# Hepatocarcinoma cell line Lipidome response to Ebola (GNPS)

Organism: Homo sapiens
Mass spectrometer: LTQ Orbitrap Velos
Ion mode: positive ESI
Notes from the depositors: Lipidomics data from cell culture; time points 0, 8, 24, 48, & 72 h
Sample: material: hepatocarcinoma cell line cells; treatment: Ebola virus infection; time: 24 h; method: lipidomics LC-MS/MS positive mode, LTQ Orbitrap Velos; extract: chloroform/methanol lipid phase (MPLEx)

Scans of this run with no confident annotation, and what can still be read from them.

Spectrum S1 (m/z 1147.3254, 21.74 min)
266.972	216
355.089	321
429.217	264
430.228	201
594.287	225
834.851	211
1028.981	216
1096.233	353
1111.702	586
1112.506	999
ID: Best ion formula, uncertain: C54H60NaO26+. Much of the strong signal is not assigned to this ion.

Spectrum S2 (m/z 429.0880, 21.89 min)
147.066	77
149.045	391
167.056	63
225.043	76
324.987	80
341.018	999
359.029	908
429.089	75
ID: Likely siloxane background ion.

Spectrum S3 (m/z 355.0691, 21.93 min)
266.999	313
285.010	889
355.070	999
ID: Likely siloxane background ion.

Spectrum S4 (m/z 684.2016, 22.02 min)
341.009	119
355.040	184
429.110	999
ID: Likely siloxane background ion. This scan alone may not settle the call.

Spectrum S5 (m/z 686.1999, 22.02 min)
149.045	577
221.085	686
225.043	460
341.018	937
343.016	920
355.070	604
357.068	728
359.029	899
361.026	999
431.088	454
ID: Low-mass fragments fit 149.045 C5H9O5+.

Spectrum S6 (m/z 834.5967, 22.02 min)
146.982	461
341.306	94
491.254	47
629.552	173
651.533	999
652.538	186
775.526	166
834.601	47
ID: Best ion formula, uncertain: C46H86NNaO8P+. Class: Glycerophospholipids.
Fragment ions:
- 834.601 precursor
- 775.526 C43H77NaO8P+ (C3H9N lost)
- 629.552 C41H73O4+
- 491.254 C25H41NaO6P+
- 341.306 C21H41O3+
- 146.982 C2H5NaO4P+

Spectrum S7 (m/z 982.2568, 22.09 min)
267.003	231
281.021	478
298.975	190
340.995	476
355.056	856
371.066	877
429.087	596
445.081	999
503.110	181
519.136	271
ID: Likely siloxane background ion. This scan alone may not settle the call.

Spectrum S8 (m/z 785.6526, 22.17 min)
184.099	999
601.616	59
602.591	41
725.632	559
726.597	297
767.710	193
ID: Best ion formula, uncertain: C45H90N2O6P+. This scan alone may not settle the call.
Fragment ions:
- 725.632 C43H86N2O4P+ (C2H4O2 lost)
- 184.099 C12H12N2+•

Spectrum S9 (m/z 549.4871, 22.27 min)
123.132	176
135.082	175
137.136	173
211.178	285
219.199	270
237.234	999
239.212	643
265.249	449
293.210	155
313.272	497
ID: Best ion formula, uncertain: C35H65O4+.

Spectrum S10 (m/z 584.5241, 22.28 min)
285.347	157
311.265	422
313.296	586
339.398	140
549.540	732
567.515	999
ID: Best ion formula, uncertain: C35H70NO5+. Much of the strong signal is not assigned to this ion.

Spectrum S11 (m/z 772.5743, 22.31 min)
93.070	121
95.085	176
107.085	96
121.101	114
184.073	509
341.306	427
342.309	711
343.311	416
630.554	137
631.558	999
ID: Best ion formula, uncertain: C43H81NO8P+. What was isolated is the M+2 isotope of that ion.

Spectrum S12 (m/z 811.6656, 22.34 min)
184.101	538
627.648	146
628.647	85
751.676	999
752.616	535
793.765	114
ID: Best ion formula, uncertain: C47H92N2O6P+. This scan alone may not settle the call.

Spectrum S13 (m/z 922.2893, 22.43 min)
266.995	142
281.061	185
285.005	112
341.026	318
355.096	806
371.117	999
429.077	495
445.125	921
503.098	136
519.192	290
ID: Likely siloxane background ion. This scan alone may not settle the call.

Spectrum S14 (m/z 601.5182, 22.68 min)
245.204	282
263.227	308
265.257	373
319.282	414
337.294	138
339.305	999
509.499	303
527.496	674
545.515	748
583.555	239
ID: Best ion formula, uncertain: C39H69O4+. This scan alone may not settle the call.

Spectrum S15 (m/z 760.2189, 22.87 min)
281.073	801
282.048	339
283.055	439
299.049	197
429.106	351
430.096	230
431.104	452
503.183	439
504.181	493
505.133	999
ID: Likely siloxane background ion. This scan alone may not settle the call.

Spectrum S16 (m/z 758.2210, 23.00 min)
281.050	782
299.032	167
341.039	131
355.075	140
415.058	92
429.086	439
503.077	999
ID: Likely siloxane background ion. This scan alone may not settle the call.

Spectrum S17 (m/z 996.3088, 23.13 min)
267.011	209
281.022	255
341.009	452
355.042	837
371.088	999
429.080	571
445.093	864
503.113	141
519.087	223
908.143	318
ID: Likely siloxane background ion. This scan alone may not settle the call.

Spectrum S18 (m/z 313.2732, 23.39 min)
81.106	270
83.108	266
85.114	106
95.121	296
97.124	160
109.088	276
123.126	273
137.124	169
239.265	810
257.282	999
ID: Best ion formula, uncertain: C19H37O3+. This scan alone may not settle the call. Much of the strong signal is not assigned to this ion.

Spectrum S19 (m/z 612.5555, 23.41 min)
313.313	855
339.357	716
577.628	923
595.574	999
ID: The ion is C37H74NO5+. This scan alone may not settle the call. Much of the strong signal is not assigned to this ion.

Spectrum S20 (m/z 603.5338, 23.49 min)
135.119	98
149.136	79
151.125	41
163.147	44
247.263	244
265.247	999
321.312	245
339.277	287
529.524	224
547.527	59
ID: Best ion formula, uncertain: C39H71O4+.

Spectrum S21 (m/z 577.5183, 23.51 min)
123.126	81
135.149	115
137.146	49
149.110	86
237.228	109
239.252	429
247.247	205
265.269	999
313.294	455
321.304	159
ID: The ion is C37H69O4+. This scan alone may not settle the call.

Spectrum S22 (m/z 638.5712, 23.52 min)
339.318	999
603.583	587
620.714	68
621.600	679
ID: The ion is C39H76NO5+. This scan alone may not settle the call. Much of the strong signal is not assigned to this ion.

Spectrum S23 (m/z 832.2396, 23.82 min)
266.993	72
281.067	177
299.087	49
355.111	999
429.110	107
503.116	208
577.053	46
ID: Likely siloxane background ion. This scan alone may not settle the call.

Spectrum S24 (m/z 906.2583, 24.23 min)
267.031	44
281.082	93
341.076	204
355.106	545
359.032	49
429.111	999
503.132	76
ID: Likely siloxane background ion. This scan alone may not settle the call.

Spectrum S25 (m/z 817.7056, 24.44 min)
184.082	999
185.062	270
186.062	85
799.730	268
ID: Best ion formula, uncertain: C47H96N2O6P+. What was isolated is the M+2 isotope of that ion.

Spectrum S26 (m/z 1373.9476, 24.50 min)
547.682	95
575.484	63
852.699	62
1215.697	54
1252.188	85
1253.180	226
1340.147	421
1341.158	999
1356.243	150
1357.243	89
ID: Best ion formula, uncertain: C75H139O17P2+. This ion alone may not settle the call. Much of the strong signal is not assigned to this ion.

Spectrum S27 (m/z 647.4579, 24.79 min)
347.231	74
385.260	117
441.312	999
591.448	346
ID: Best ion formula, uncertain: C42H64O3P+. This scan alone may not settle the call.

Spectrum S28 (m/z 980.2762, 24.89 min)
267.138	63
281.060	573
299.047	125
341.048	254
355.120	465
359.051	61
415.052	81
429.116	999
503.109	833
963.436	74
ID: Likely siloxane background ion. This scan alone may not settle the call.

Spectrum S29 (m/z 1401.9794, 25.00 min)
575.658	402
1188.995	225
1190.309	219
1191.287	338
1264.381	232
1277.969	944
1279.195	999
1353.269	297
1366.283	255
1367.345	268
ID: Best ion formula, uncertain: C77H143O17P2+. This ion alone may not settle the call. Much of the strong signal is not assigned to this ion.

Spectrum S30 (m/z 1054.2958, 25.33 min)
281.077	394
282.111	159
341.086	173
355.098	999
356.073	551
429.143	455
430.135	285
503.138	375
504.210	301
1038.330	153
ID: Likely siloxane background ion. This scan alone may not settle the call.
